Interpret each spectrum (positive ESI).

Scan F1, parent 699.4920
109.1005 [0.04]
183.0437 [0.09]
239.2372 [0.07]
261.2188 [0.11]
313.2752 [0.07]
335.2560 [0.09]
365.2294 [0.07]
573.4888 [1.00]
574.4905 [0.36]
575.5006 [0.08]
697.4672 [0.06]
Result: [M+H]+ of C39H71O8P; a weak lead is CCC=CCC=CCC=CCCCCCCCC(=O)OC(COC(=O)CCCCCCCCCCCCCCC)COP(=O)(O)OCC or something close to it. Likely class: Glycerophospholipids. Confidence 0.67. RT 9.2 min.
Candidates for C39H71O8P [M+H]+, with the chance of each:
CCC=CCC=CCC=CCCCCCCCC(=O)OC(COC(=O)CCCCCCCCCCCCCCC)COP(=O)(O)OCC (67%)
CCC=CCC=CCC=CCCCCCCCC(=O)OCC(COP(=O)(O)OCC)OC(=O)CCCCCCCCCCCCCCC (in silico) (4%)
other (29%)
Annotated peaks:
573.4888: C37H65O4+
313.2752: C19H37O3+
239.2372: C16H31O+
109.1005: C8H13+

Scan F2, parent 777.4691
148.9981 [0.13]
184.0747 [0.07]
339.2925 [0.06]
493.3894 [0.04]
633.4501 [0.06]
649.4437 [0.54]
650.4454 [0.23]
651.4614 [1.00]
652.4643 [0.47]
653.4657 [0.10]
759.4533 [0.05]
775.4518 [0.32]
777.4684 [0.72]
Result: Ion formula probably C41H71NaO10P+. This ion alone may not settle the call. RT 9.2 min.

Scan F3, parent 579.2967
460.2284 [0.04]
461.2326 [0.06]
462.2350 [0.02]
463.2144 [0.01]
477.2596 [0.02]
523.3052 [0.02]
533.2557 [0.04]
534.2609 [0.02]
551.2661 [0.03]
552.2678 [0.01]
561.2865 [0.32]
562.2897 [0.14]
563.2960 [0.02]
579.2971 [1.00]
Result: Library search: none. Candidate ion formulas, none certain: C29H43N2O10+ (score 0.08, explains 100%). Mass differences fit H2O to 561.2865, C2H6O to 533.2557. RT 9.3 min.

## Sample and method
Source given for the study: food metagenome
MS platform: maXis
Material: Broccoli_raw
Food category: food_source_plant
Method: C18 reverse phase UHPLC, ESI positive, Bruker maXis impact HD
Setting: solid material, frozen
Extract: ethanol-water (19:1)
Study: GFOP - Food - Beverage - Data set 1
